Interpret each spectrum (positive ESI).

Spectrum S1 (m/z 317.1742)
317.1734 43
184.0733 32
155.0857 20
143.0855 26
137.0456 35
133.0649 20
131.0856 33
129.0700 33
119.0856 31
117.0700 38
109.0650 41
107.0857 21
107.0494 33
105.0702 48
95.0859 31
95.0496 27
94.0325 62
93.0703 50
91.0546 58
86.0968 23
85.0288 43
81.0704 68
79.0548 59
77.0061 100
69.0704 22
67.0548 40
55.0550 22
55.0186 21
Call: Low-mass fragments fit 155.0857 C12H11+, 143.0855 C11H11+, 131.0856 C10H11+, 129.0700 C10H9+, 119.0856 C9H11+, 117.0700 C9H9+, 109.0650 C7H9O+, 107.0857 C8H11+, 107.0494 C7H7O+, 105.0702 C8H9+, 95.0859 C7H11+, 95.0496 C6H7O+, 93.0703 C7H9+, 91.0546 C7H7+, 86.0968 C5H12N+, 85.0288 C4H5O2+, 81.0704 C6H9+, 79.0548 C6H7+, 69.0704 C5H9+, 67.0548 C5H7+, 55.0550 C4H7+, 55.0186 C3H3O+. Commonly read as 91.0546 (benzyl or tropylium), though other structures fit. tR 2.5 min.

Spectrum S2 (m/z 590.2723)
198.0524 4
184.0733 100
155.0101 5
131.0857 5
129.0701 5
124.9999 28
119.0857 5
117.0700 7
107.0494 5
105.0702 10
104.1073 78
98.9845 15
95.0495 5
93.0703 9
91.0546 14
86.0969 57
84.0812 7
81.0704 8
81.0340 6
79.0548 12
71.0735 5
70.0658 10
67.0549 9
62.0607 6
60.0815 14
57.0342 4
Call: Low-mass fragments fit 129.0701 C10H9+, 119.0857 C9H11+, 117.0700 C9H9+, 107.0494 C7H7O+, 105.0702 C8H9+, 104.1073 C5H14NO+, 93.0703 C7H9+, 91.0546 C7H7+, 86.0969 C5H12N+, 84.0812 C5H10N+, 81.0704 C6H9+, 81.0340 C5H5O+, 79.0548 C6H7+, 70.0658 C4H8N+, 67.0549 C5H7+, 62.0607 C2H8NO+, 60.0815 C3H10N+. Commonly read as 104.1073 (choline), though other structures fit. Tentative formulas, best first: C27H45NO11P+ (score 0.23, explains 100%). tR 2.5 min.

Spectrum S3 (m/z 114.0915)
114.0915 100 C6H12NO+ precursor
112.0508 2
98.0076 1
97.0652 4 C6H9O+ (NH3 lost)
96.0811 7 C6H10N+ (H2O lost)
96.0083 2
91.0009 1
90.9480 2
90.0012 3
89.0023 6
87.0445 1
86.0968 1 C5H12N+ (CO lost)
86.0717 3
86.0605 1 C4H8NO+ (C2H4 lost)
79.0547 8 C6H7+ (H2O + NH3 lost)
74.9381 1
73.0653 2 C4H9O+ (C2H3N lost)
72.9377 7
72.0813 1 C4H10N+ (C2H2O lost)
71.0497 2 C4H7O+ (C2H5N lost)
70.0657 9 C4H8N+ (C2H4O lost)
70.0293 4 C3H4NO+ (C3H8 lost)
69.0705 15 C5H9+ (CH3NO lost)
69.0341 13 C4H5O+ (C2H7N lost)
68.0501 4 C4H6N+ (C2H6O lost)
67.0548 3 C5H7+ (CH5NO lost)
55.0549 2 C4H7+ (C2H5NO lost)
55.0186 2 C3H3O+ (C3H9N lost)
Call: Ion C6H12NO+, likely [M+H]+ of C6H11NO; structure open. tR 2.6 min.
Possible structures (probability): 0.39 Caprolactam, OC1=NCCCCC1 as [M+H]+; 0.15 Aminocaproic acid, NCCCCCC(=O)O as [M+H-H2O]+; 0.46 not listed

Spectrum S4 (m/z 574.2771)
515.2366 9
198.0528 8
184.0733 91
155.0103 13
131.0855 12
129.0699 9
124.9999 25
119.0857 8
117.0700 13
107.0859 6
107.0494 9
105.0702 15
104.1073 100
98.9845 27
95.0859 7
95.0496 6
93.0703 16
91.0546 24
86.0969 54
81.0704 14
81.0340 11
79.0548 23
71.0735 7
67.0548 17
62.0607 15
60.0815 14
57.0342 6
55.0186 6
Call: Low-mass fragments fit 131.0855 C10H11+, 129.0699 C10H9+, 119.0857 C9H11+, 117.0700 C9H9+, 107.0859 C8H11+, 107.0494 C7H7O+, 105.0702 C8H9+, 104.1073 C5H14NO+, 95.0859 C7H11+, 95.0496 C6H7O+, 93.0703 C7H9+, 91.0546 C7H7+, 86.0969 C5H12N+, 81.0704 C6H9+, 81.0340 C5H5O+, 79.0548 C6H7+, 67.0548 C5H7+, 62.0607 C2H8NO+, 60.0815 C3H10N+, 57.0342 C3H5O+, 55.0186 C3H3O+. Commonly read as 104.1073 (choline), 91.0546 (benzyl or tropylium), though other structures fit. Tentative formulas, best first: C27H45NO10P+ (score 0.26, explains 97%). tR 2.6 min.

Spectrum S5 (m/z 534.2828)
498.2610 5 C25H41NO7P+ (2 H2O lost)
416.1820 7
375.2520 10
283.2061 5 C20H27O+
184.0732 100 C5H15NO4P+
131.0854 9 C10H11+
129.0697 6 C10H9+
124.9999 30 C2H6O4P+
119.0857 7 C9H11+
117.0700 10 C9H9+
107.0855 5 C8H11+
105.0702 11 C8H9+
104.1072 84 C5H14NO+
98.9845 13 H4O4P+
95.0859 6 C7H11+
93.0702 13 C7H9+
91.0545 17 C7H7+
86.0968 57 C5H12N+
84.0813 7 C5H10N+
81.0703 11 C6H9+
79.0547 12 C6H7+
71.0861 5 C5H11+
71.0735 6
70.0657 7 C4H8N+
69.0704 5 C5H9+
67.0548 14 C5H7+
62.0607 7 C2H8NO+
60.0815 16 C3H10N+
Call: Ion formula probably C25H45NO9P+. Another ion of the same compound would help confirm this. tR 2.6 min.

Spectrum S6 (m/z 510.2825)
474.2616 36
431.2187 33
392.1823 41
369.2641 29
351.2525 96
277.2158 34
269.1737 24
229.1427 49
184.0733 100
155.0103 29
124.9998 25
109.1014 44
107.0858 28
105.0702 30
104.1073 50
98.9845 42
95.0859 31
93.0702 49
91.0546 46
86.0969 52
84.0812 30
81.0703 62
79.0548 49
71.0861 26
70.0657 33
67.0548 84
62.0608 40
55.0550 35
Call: Precursor loses C2H8NO4P to 369.2641. Low-mass fragments fit 109.1014 C8H13+, 107.0858 C8H11+, 105.0702 C8H9+, 104.1073 C5H14NO+, 95.0859 C7H11+, 93.0702 C7H9+, 91.0546 C7H7+, 86.0969 C5H12N+, 84.0812 C5H10N+, 81.0703 C6H9+, 79.0548 C6H7+, 71.0861 C5H11+, 70.0657 C4H8N+, 67.0548 C5H7+, 62.0608 C2H8NO+, 55.0550 C4H7+. Commonly read as 104.1073 (choline), 91.0546 (benzyl or tropylium), 84.0812 (lysine or pipecolate immonium), though other structures fit. Tentative formulas, best first: C28H41NNaO6+ (score 0.29, explains 100%). tR 2.5 min.

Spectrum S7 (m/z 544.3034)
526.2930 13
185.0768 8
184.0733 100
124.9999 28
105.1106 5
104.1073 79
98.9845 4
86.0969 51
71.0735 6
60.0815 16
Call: Tentative formulas, best first: C27H47NO8P+ (score 0.85, explains 86%). Top candidate: [M+H]+ of C27H46NO8P. Under C27H47NO8P+: assigned ions: 526.2930 C27H45NO7P+, 184.0733 C5H15NO4P+, 124.9999 C2H6O4P+, 104.1073 C5H14NO+, 98.9845 H4O4P+, 86.0969 C5H12N+, 60.0815 C3H10N+. tR 2.6 min.

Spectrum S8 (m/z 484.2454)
344.2289 21
343.2260 100
269.1896 52
251.1793 27 C19H23+
227.1793 26 C17H23+
184.0733 36 C5H15NO4P+
171.1169 20 C13H15+
157.1009 18 C12H13+
145.1013 22 C11H13+
143.0856 29 C11H11+
131.0856 40 C10H11+
129.0697 32 C10H9+
129.0549 23 C6H9O3+
119.0856 34 C9H11+
117.0700 50 C9H9+
107.0858 18 C8H11+
105.0702 51 C8H9+
98.9845 31 H4O4P+
95.0859 30 C7H11+
93.0703 50 C7H9+
91.0546 87 C7H7+
86.0968 32 C5H12N+
84.0812 24 C5H10N+
81.0704 40 C6H9+
79.0548 67 C6H7+
67.0549 53 C5H7+
62.0607 64 C2H8NO+
55.0550 18 C4H7+
Call: Ion formula probably C24H39NO7P+. Another ion of the same compound would help confirm this. tR 2.6 min.

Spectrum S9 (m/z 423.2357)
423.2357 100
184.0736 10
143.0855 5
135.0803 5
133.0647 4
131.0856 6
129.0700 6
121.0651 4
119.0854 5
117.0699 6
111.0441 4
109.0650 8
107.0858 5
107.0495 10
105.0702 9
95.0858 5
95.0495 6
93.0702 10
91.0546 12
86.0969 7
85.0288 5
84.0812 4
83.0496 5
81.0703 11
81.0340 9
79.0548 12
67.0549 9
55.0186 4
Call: Low-mass fragments fit 143.0855 C11H11+, 131.0856 C10H11+, 129.0700 C10H9+, 121.0651 C8H9O+, 119.0854 C9H11+, 117.0699 C9H9+, 107.0858 C8H11+, 107.0495 C7H7O+, 105.0702 C8H9+, 95.0858 C7H11+, 95.0495 C6H7O+, 93.0702 C7H9+, 91.0546 C7H7+, 86.0969 C5H12N+, 85.0288 C4H5O2+, 84.0812 C5H10N+, 83.0496 C5H7O+, 81.0703 C6H9+, 81.0340 C5H5O+, 79.0548 C6H7+, 67.0549 C5H7+, 55.0186 C3H3O+. Commonly read as 91.0546 (benzyl or tropylium), 84.0812 (lysine or pipecolate immonium), though other structures fit. tR 2.6 min.

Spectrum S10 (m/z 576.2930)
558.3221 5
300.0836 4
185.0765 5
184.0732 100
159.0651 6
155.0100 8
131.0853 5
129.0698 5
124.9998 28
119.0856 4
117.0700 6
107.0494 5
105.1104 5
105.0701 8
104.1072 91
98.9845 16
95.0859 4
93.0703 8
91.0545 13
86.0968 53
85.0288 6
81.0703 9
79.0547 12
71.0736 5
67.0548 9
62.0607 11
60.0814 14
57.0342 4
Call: Tentative formulas, best first: C27H47NO10P+ (score 0.62, explains 97%); C32H43NNaO7+ (score 0.16, explains 97%). Top candidate: [M+H]+ of C27H46NO10P. Under C27H47NO10P+: assigned ions: 184.0732 C5H15NO4P+, 159.0651 C7H11O4+, 155.0100 C3H8O5P+, 131.0853 C10H11+, 129.0698 C10H9+, 124.9998 C2H6O4P+, 119.0856 C9H11+, 117.0700 C9H9+, 107.0494 C7H7O+, 105.0701 C8H9+, 104.1072 C5H14NO+, 98.9845 H4O4P+, 95.0859 C7H11+, 93.0703 C7H9+, 91.0545 C7H7+, 86.0968 C5H12N+, 85.0288 C4H5O2+, 81.0703 C6H9+, 79.0547 C6H7+, 67.0548 C5H7+, 62.0607 C2H8NO+, 60.0814 C3H10N+, 57.0342 C3H5O+. tR 2.6 min.

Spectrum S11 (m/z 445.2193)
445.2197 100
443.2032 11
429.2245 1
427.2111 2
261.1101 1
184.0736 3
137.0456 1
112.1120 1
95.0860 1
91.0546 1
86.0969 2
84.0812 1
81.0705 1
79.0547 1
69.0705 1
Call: Precursor loses H2O to 427.2111. Low-mass fragments fit 112.1120 C7H14N+, 95.0860 C7H11+, 91.0546 C7H7+, 86.0969 C5H12N+, 84.0812 C5H10N+, 81.0705 C6H9+, 69.0705 C5H9+. Tentative formulas, best first: C20H33N2O9+ (score 0.09, explains 92%). tR 2.6 min.

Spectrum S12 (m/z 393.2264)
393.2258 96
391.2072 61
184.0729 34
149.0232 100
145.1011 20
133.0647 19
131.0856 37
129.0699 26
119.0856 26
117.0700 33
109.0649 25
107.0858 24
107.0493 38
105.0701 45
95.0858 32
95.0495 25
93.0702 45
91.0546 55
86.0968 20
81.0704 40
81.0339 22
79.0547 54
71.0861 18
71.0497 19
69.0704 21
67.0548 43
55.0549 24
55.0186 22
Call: Low-mass fragments fit 145.1011 C11H13+, 131.0856 C10H11+, 129.0699 C10H9+, 119.0856 C9H11+, 117.0700 C9H9+, 107.0858 C8H11+, 105.0701 C8H9+, 95.0858 C7H11+, 95.0495 C6H7O+, 93.0702 C7H9+, 91.0546 C7H7+, 86.0968 C5H12N+, 81.0704 C6H9+, 81.0339 C5H5O+, 79.0547 C6H7+, 71.0861 C5H11+, 71.0497 C4H7O+, 69.0704 C5H9+, 67.0548 C5H7+, 55.0549 C4H7+, 55.0186 C3H3O+. Commonly read as 91.0546 (benzyl or tropylium), though other structures fit. tR 2.6 min.

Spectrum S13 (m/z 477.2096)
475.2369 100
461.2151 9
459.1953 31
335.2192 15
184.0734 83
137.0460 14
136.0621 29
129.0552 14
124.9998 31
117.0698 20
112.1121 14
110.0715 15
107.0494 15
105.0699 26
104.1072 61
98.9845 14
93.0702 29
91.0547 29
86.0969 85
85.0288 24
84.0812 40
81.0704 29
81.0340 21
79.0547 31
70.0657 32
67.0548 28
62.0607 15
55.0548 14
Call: Low-mass fragments fit 136.0621 C5H6N5+, 129.0552 C6H9O3+, 117.0698 C9H9+, 112.1121 C7H14N+, 110.0715 C5H8N3+, 107.0494 C7H7O+, 105.0699 C8H9+, 104.1072 C5H14NO+, 93.0702 C7H9+, 91.0547 C7H7+, 86.0969 C5H12N+, 85.0288 C4H5O2+, 84.0812 C5H10N+, 81.0704 C6H9+, 81.0340 C5H5O+, 79.0547 C6H7+, 70.0657 C4H8N+, 67.0548 C5H7+, 62.0607 C2H8NO+, 55.0548 C4H7+. Commonly read as 136.0621 (protonated adenine), 104.1072 (choline), 91.0547 (benzyl or tropylium), though other structures fit. tR 2.5 min.

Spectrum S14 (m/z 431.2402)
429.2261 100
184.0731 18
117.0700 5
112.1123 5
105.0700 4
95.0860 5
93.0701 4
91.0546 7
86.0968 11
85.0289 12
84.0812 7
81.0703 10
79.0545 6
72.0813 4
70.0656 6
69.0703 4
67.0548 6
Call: Low-mass fragments fit 117.0700 C9H9+, 112.1123 C7H14N+, 91.0546 C7H7+, 86.0968 C5H12N+, 85.0289 C4H5O2+, 84.0812 C5H10N+, 81.0703 C6H9+, 79.0545 C6H7+, 70.0656 C4H8N+, 67.0548 C5H7+. tR 2.6 min.

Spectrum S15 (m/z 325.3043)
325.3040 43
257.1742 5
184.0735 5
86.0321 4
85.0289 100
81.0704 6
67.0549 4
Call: Low-mass fragments fit 85.0289 C4H5O2+, 81.0704 C6H9+. tR 2.6 min.

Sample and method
Source: Mus musculus
Mass spectrometer: Q Exactive
Material: heart slices
Method: C8 column, positive mode, Q Exactive
Title: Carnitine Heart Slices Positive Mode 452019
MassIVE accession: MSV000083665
